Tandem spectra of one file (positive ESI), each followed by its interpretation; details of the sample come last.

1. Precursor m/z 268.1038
52.2644   0.173
62.2705   0.131
134.0823   0.133
136.0620   1.000 C5H6N5+ (C5H8O4 lost)
159.0353   0.130
172.5041   0.126
Ion C10H14N5O4+, likely [M+H]+ of C10H13N5O4; structure open. Elutes at 7.1 min. Energy setting: 50.
Possible structures for C10H13N5O4 [M+H]+ (probability): 2-(hydroxymethyl)-5-(2-imino-1H-purin-9-yl)oxolane-3,4-diol, N=c1nc2c(c[nH]1)ncn2C1OC(CO)C(O)C1O 0.15; Adenosine, Nc1ncnc2c1ncn2C1OC(CO)C(O)C1O 0.05; 2-(6-aminopurin-9-yl)oxane-3,4,5-triol, Nc1ncnc2c1ncn2C1OCC(O)C(O)C1O 0.05; not listed 0.75

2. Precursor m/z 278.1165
60.0809   1.000 C3H10N+
62.9853   0.441
92.9617   0.384
100.0384   0.446 C4H6NO2+ (C6H14N2O2S lost)
Ion formula C10H20N3O4S+; adduct and structure open. A better scan would help confirm this. Elutes at 7.2 min. Energy setting: 50.

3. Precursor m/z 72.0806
40.7814   0.046
42.0244   0.053
44.0495   0.104 C2H6N+ (C2H4 lost)
55.0542   0.385 C4H7+ (NH3 lost)
56.1235   0.050
62.5974   0.051
63.1730   0.054
64.8549   0.051
72.0807   1.000 C4H10N+ (precursor)
Ion C4H10N+, likely [M+H]+ of C4H9N; structure open. Elutes at 7.2 min. Energy setting: 50.
Possible structures for C4H9N [M+H]+ (probability): Pyrrolidine, C1CCNC1 0.18; not listed 0.82

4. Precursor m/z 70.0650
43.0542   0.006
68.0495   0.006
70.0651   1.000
Ion formula C4H8N+; adduct and structure open. Elutes at 7.2 min. Energy setting: 50.

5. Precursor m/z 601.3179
70.0653   1.000 C4H8N+
72.0809   0.322 C4H10N+
141.1026   0.238 C7H13N2O+
180.1628   0.190
197.9713   0.166
252.7938   0.214
302.1370   0.232 C15H18N4O3+•
Ion formula C26H45N6O10+; adduct and structure open. A better scan would help confirm this. Elutes at 7.2 min. Energy setting: 50.

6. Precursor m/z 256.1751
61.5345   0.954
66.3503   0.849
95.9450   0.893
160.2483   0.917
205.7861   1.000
Ion formula C10H26NO6+; adduct and structure open. This ion alone may not settle the call. Much of the strong signal is not assigned to this ion. Elutes at 7.2 min. Energy setting: 50.

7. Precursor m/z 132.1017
44.0495   0.090 C2H6N+ (C4H8O2 lost)
69.0697   0.099 C5H9+ (CH5NO2 lost)
86.0963   1.000 C5H12N+ (CH2O2 lost)
108.0405   0.018
129.0725   0.019
132.1021   0.040 C6H14NO2+ (precursor)
Likely Leucine, CC(C)CC(N)C(=O)O or a close isomer (C6H13NO2, [M+H]+). Elutes at 7.1 min. Energy setting: 50.
Possible structures for C6H13NO2 [M+H]+ (probability): Leucine, CC(C)CC(N)C(=O)O 0.82; not listed 0.18

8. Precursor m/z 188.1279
51.1699   0.085
55.2565   0.096
58.0652   0.295 C3H8N+ (C6H10O3 lost)
188.1283   1.000 C9H18NO3+ (precursor)
Ion C9H18NO3+, likely [M+H]+ of C9H17NO3; structure open. A better scan would help confirm this. Elutes at 7.2 min. Energy setting: 50.

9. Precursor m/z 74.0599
46.0651   1.000 C2H8N+ (CO lost)
56.0494   0.058 C3H6N+ (H2O lost)
Tentatively Dimethylformamide, CN(C)C=O (C3H7NO, [M+H]+). The spectrum may be mixed. Elutes at 7.1 min. Energy setting: 50.
Possible structures for C3H7NO [M+H]+ (probability): Dimethylformamide, CN(C)C=O 0.53; N-Methylacetamide, CNC(C)=O 0.13; Aminoacetone, CC(=O)CN 0.04; Propanamide, CCC(N)=O 0.03; not listed 0.27

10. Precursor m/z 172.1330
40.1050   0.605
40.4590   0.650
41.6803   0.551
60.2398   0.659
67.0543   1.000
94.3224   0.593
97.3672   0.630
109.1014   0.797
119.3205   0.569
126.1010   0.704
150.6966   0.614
Ion formula C9H18NO2+; adduct and structure open. Much of the strong signal is not assigned to this ion. Elutes at 7.2 min. Energy setting: 50.

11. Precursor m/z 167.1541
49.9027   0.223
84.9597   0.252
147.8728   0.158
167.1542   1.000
Tentative composition C10H19N2+. Elutes at 7.1 min. Energy setting: 50.

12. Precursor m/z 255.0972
51.9075   0.076
107.6456   0.076
123.0552   1.000 C6H7N2O+ (C5H8O4 lost)
148.5773   0.073
153.5544   0.086
153.5708   0.073
240.8461   0.092
Ion formula C11H15N2O5+; adduct and structure open. Elutes at 7.2 min. Energy setting: 50.

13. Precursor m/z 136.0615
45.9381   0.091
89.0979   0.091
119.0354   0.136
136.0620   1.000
Ion formula C5H6N5+; adduct and structure open. Elutes at 7.2 min. Energy setting: 50.

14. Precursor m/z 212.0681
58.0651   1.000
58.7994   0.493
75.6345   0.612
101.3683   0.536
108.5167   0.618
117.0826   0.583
Ion formula C8H15KNO3+; adduct and structure open. This ion alone may not settle the call. Much of the strong signal is not assigned to this ion. The spectrum may be mixed. Elutes at 7.1 min. Energy setting: 50.

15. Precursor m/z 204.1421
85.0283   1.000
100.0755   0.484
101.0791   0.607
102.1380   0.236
Tentatively N-Acetylisoputreanine, CC(=O)NCCCNCCCC(=O)O (C9H18N2O3, [M+H]+). What was isolated is the M+1 isotope of that ion. Elutes at 7.2 min. Energy setting: 50.

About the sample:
Instrument: Thermo Orbitrap Exploris 240
Run type: pooled QC
Sample: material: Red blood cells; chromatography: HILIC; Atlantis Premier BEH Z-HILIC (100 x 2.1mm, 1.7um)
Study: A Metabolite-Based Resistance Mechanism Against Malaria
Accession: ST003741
